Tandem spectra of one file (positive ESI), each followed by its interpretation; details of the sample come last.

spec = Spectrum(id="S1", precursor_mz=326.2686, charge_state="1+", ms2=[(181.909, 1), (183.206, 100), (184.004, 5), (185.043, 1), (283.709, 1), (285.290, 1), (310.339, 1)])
Tentative composition C19H36NO3+. This scan alone may not settle the call. Much of the strong signal is not assigned to this ion. tR 19.0 min.

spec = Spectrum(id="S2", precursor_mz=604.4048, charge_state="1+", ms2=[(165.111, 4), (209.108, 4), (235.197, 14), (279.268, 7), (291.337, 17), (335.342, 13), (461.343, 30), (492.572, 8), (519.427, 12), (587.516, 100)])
Tentative composition C31H58NO10+. This scan alone may not settle the call. Much of the strong signal is not assigned to this ion. tR 19.1 min.

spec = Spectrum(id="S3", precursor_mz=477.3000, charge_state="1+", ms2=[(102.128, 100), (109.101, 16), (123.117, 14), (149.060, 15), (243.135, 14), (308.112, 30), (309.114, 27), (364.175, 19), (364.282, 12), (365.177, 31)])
Small ions: 123.117 C9H15+, 109.101 C8H13+, 102.128 C6H16N+. tR 19.1 min.

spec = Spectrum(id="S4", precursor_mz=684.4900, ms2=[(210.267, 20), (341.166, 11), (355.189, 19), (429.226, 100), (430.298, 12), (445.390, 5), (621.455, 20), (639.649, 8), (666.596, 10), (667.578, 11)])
Reads as siloxane background ion. This scan alone may not settle the call. Confidence 0.93. tR 19.2 min.

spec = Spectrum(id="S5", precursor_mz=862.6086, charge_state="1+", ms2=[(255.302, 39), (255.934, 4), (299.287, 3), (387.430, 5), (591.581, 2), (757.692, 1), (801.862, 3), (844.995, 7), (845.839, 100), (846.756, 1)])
Tentative composition C42H88NO16+. This scan alone may not settle the call. Much of the strong signal is not assigned to this ion. tR 19.2 min.

spec = Spectrum(id="S6", precursor_mz=497.2787, charge_state="1+", ms2=[(235.048, 1), (385.154, 1), (441.216, 23, "C24H35NaO4P+ (C4H8 lost)"), (442.219, 14), (497.279, 100, "C28H43NaO4P+ precursor")])
[M+Na]+ of C28H43O4P; best candidate, uncertain: bis(2,4-ditert-butylphenyl) hydrogen phosphate, CC(C)(C)c1ccc(OP(=O)(O)Oc2ccc(C(C)(C)C)cc2C(C)(C)C)c(C(C)(C)C)c1. Class: Organic phosphoric acids and derivatives. This ion alone may not settle the call. Confidence 0.52. tR 19.2 min.

spec = Spectrum(id="S7", precursor_mz=949.5859, charge_state="1+", ms2=[(251.113, 6), (307.183, 10), (363.271, 53), (364.054, 2), (418.501, 2), (419.370, 48, "C31H47+"), (475.425, 100, "C28H60O3P+"), (476.483, 3), (893.628, 1), (931.790, 1)])
Tentative composition C56H87O8P2+. This scan alone may not settle the call. Confidence 0.74. tR 19.3 min.
Possible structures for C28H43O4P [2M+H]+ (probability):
- 29% bis(2,4-ditert-butylphenyl) hydrogen phosphate, CC(C)(C)c1ccc(OP(=O)(O)Oc2ccc(C(C)(C)C)cc2C(C)(C)C)c(C(C)(C)C)c1
- 3% bis(2,6-ditert-butylphenyl) hydrogen phosphate, CC(C)(C)c1cccc(C(C)(C)C)c1OP(=O)(O)Oc1c(C(C)(C)C)cccc1C(C)(C)C
- 68% other

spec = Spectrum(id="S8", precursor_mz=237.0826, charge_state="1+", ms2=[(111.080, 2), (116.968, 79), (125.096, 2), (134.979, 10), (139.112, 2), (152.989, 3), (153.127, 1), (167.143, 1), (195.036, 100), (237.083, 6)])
Probably not a sample metabolite as such: calcium adduct ion, CaC8H21O3S+. Confidence 0.93. tR 19.3 min.

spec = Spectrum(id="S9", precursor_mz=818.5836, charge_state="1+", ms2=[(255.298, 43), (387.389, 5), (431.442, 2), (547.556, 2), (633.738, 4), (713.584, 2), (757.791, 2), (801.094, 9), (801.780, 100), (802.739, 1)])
Ion formula C40H84NO15+; adduct and structure open. This scan alone may not settle the call. Much of the strong signal is not assigned to this ion. tR 19.4 min.

spec = Spectrum(id="S10", precursor_mz=560.3800, ms2=[(103.039, 100, "C4H7O3+"), (121.065, 19, "C8H9O+"), (133.086, 6, "C6H13O3+"), (147.065, 7, "C6H11O4+"), (147.080, 6, "C10H11O+"), (165.091, 16, "C10H13O2+"), (209.117, 4, "C12H17O3+"), (235.117, 2), (247.205, 18, "C17H27O+"), (291.232, 20, "C19H31O2+")])
Tentatively CCCCCCCCCc1ccc(OCCOCCOCCOCCOCCOCCOCC(=O)O)cc1 or a related isomer (C29H50O9, [M+NH4]+). Confidence 0.50. tR 19.4 min.
Possible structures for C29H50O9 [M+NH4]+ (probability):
- 20% CCCCCCCCCc1ccc(OCCOCCOCCOCCOCCOCCOCC(=O)O)cc1
- 6% CCC(C)CCC(CC)c1ccc(OCCOCCOCCOCCOCCOCCOCC(=O)O)cc1
- 74% other

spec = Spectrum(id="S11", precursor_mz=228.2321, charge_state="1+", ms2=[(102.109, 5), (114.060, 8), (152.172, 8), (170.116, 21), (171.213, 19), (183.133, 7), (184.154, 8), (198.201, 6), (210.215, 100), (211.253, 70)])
Tentative composition C14H30NO+. This scan alone may not settle the call. Much of the strong signal is not assigned to this ion. tR 19.5 min.

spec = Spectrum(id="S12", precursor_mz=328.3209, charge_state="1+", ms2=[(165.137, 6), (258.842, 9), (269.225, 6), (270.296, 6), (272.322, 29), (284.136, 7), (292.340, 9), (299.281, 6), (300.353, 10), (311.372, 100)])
Ion formula C20H42NO2+; adduct and structure open. Much of the strong signal is not assigned to this ion. tR 19.5 min.

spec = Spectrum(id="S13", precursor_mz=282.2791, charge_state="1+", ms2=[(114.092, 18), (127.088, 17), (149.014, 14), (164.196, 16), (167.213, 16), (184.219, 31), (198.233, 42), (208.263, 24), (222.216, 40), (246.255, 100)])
Tentative composition C18H36NO+. tR 19.6 min.

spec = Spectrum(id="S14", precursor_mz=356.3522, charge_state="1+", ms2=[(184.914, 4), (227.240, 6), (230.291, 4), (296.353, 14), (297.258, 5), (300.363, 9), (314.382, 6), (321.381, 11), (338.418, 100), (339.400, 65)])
Tentative composition C22H46NO2+. Much of the strong signal is not assigned to this ion. tR 19.6 min.

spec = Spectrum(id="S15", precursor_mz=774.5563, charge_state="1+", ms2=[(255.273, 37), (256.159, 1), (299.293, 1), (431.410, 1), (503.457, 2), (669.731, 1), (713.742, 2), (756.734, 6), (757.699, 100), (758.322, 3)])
Ion formula C38H80NO14+; adduct and structure open. This scan alone may not settle the call. Much of the strong signal is not assigned to this ion. tR 19.6 min.

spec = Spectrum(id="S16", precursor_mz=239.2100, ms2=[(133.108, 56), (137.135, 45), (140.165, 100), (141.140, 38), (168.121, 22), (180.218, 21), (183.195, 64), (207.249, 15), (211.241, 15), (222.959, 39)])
Ion formula C14H27N2O+; adduct and structure open. This scan alone may not settle the call. Much of the strong signal is not assigned to this ion. tR 19.7 min.

spec = Spectrum(id="S17", precursor_mz=518.3200, ms2=[(103.039, 1), (104.107, 60, "C5H14NO+"), (146.982, 5, "C2H5NaO4P+"), (313.273, 3), (379.318, 1), (459.248, 100, "C21H41NaO7P+ (C3H9N lost)"), (518.321, 22, "C24H50NNaO7P+ precursor")])
Probably LPC 16:0, C24H50NO7P, as [M+Na]+. Confidence 0.73. tR 19.7 min.

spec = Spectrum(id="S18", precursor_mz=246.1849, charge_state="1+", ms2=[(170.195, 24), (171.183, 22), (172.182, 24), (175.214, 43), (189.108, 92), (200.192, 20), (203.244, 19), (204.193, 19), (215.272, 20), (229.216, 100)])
Tentative composition C16H24NO+. tR 19.7 min.

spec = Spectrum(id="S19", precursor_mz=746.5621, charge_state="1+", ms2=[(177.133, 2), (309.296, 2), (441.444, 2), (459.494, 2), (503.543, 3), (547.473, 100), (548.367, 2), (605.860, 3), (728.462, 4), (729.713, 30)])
Tentative composition C37H80NO13+. This scan alone may not settle the call. tR 19.8 min.

spec = Spectrum(id="S20", precursor_mz=730.5287, charge_state="1+", ms2=[(133.086, 11, "C6H13O3+"), (177.112, 2), (184.073, 3), (255.232, 100, "C16H31O2+"), (299.258, 1)])
Likely CCCCCCCCCCCCCC(=O)OCCOCCOCCOCCOCCOCCOCCOCCOCCOCCOCCO or a close isomer (C36H72O13, [M+NH4]+). Class: Fatty Acyls. Confidence 0.76. tR 19.8 min.
Possible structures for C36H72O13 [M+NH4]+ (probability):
- 76% CCCCCCCCCCCCCC(=O)OCCOCCOCCOCCOCCOCCOCCOCCOCCOCCOCCO
- 24% other

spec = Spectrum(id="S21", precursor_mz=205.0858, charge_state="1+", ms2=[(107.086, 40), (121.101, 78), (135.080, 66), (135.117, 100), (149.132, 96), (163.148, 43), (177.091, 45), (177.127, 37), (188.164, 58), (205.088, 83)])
Ion formula C12H13O3+; adduct and structure open. tR 19.9 min.

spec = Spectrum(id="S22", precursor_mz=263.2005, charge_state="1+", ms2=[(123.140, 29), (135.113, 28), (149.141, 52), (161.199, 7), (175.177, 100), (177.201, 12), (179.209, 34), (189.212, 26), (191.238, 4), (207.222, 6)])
Ion formula C17H27O2+; adduct and structure open. This scan alone may not settle the call. Much of the strong signal is not assigned to this ion. tR 19.9 min.

spec = Spectrum(id="S23", precursor_mz=419.2344, charge_state="1+", ms2=[(95.086, 19, "C7H11+"), (109.101, 23, "C8H13+"), (123.080, 91, "C8H11O+"), (123.117, 13, "C9H15+"), (125.000, 63, "C2H6O4P+"), (163.016, 100, "C5H8O4P+"), (181.026, 13), (251.047, 92, "C12H12O4P+ (C12H24 lost)"), (307.109, 92, "C16H20O4P+ (C8H16 lost)"), (363.172, 30, "C20H28O4P+ (C4H8 lost)")])
Ion C24H36O4P+, likely [M+H]+ of C24H35O4P; structure open. This scan alone may not settle the call. Confidence 0.87. tR 19.9 min.

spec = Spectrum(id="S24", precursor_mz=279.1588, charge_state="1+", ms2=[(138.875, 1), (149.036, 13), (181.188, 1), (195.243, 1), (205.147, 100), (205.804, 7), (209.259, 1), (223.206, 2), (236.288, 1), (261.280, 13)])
Ion formula C16H23O4+; adduct and structure open. This scan alone may not settle the call. Much of the strong signal is not assigned to this ion. tR 20.0 min.

spec = Spectrum(id="S25", precursor_mz=424.3622, charge_state="1+", ms2=[(97.101, 6, "C7H13+"), (133.086, 100), (151.096, 10, "C6H15O4+"), (177.112, 21), (195.123, 7, "C8H19O5+"), (239.149, 36, "C10H23O6+ (C12H27N lost)"), (252.268, 13), (257.247, 6), (407.337, 14, "C22H47O6+ (NH3 lost)"), (424.357, 39)])
Likely Laureth-5, CCCCCCCCCCCCOCCOCCOCCOCCOCCO or a close isomer (C22H46O6, [M+NH4]+). Class: Organooxygen compounds. Confidence 0.77. tR 20.0 min.
Possible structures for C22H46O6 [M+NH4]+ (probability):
- 77% Laureth-5, CCCCCCCCCCCCOCCOCCOCCOCCOCCO
- 23% other

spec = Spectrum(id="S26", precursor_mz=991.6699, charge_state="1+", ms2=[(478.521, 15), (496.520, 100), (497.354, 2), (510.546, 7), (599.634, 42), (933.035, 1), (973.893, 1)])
Ion formula C48H101N2O14P2+; adduct and structure open. This scan alone may not settle the call. Confidence 0.96. tR 20.0 min.

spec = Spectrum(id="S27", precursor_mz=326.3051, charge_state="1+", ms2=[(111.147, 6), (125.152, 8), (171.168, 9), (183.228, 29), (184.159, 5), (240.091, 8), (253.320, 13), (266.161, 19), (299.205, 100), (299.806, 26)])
Ion formula C20H40NO2+; adduct and structure open. Much of the strong signal is not assigned to this ion. tR 20.1 min.

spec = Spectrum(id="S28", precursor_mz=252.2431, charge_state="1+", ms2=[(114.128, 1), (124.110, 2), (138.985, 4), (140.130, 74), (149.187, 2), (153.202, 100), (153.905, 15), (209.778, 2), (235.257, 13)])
Ion formula C15H30N3+; adduct and structure open. This scan alone may not settle the call. Much of the strong signal is not assigned to this ion. tR 20.1 min.

spec = Spectrum(id="S29", precursor_mz=407.3351, charge_state="1+", ms2=[(97.101, 6, "C7H13+"), (109.101, 6, "C8H13+"), (133.086, 100), (149.060, 5), (151.096, 8, "C6H15O4+"), (177.112, 15), (195.123, 7, "C8H19O5+"), (239.149, 14, "C10H23O6+ (C12H24 lost)"), (335.201, 37), (389.246, 5)])
Ion C22H47O6+, likely [M+H]+ of C22H46O6; structure open. Class: Organooxygen compounds. Confidence 0.81. tR 20.1 min.
Possible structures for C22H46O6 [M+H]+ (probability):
- 20% Laureth-5, CCCCCCCCCCCCOCCOCCOCCOCCOCCO
- 80% other

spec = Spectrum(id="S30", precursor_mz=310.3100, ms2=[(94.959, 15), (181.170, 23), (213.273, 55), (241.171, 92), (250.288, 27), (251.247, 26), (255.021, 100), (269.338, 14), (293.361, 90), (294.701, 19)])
Tentative composition C20H40NO+. This scan alone may not settle the call. Much of the strong signal is not assigned to this ion. tR 20.2 min.

spec = Spectrum(id="S31", precursor_mz=363.1719, charge_state="1+", ms2=[(251.047, 98, "C12H12O4P+ (C8H16 lost)"), (307.109, 100, "C16H20O4P+ (C4H8 lost)"), (363.172, 29, "C20H28O4P+ precursor")])
Ion C20H28O4P+, likely [M+H]+ of C20H27O4P; structure open. Confidence 0.72. tR 20.2 min.
Possible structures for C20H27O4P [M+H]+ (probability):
- 28% bis(4-tert-butylphenyl) hydrogen phosphate, CC(C)(C)c1ccc(OP(=O)(O)Oc2ccc(C(C)(C)C)cc2)cc1
- 8% bis(2-tert-butylphenyl) hydrogen phosphate, CC(C)(C)c1ccccc1OP(=O)(O)Oc1ccccc1C(C)(C)C
- 64% other

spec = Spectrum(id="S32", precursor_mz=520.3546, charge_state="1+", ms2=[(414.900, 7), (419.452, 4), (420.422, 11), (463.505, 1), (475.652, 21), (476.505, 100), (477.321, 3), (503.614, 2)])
Tentative composition C30H51NO4P+. This scan alone may not settle the call. Much of the strong signal is not assigned to this ion. tR 20.3 min.

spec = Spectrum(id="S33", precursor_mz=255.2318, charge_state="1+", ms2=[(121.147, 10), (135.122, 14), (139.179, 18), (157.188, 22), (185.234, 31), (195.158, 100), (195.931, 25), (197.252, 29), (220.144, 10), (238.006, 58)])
Tentative composition C16H31O2+. This scan alone may not settle the call. Much of the strong signal is not assigned to this ion. tR 20.3 min.

spec = Spectrum(id="S34", precursor_mz=949.5867, charge_state="1+", ms2=[(251.102, 4), (307.170, 12, "C21H23O2+"), (363.254, 55, "C22H35O4+"), (419.348, 53), (474.237, 2), (475.385, 100), (476.029, 5)])
Tentative composition C56H87O8P2+. This scan alone may not settle the call. Confidence 0.74. tR 20.3 min.
Possible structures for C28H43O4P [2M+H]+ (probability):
- 29% bis(2,4-ditert-butylphenyl) hydrogen phosphate, CC(C)(C)c1ccc(OP(=O)(O)Oc2ccc(C(C)(C)C)cc2C(C)(C)C)c(C(C)(C)C)c1
- 3% bis(2,6-ditert-butylphenyl) hydrogen phosphate, CC(C)(C)c1cccc(C(C)(C)C)c1OP(=O)(O)Oc1c(C(C)(C)C)cccc1C(C)(C)C
- 68% other

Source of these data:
Organism or sample type: Homo sapiens
Acquired on: LTQ Orbitrap Velos
Time: 0 h
Method: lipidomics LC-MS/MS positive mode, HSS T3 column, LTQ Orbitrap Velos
Material: primary human airway epithelial cells
Treatment: mock infection
Study: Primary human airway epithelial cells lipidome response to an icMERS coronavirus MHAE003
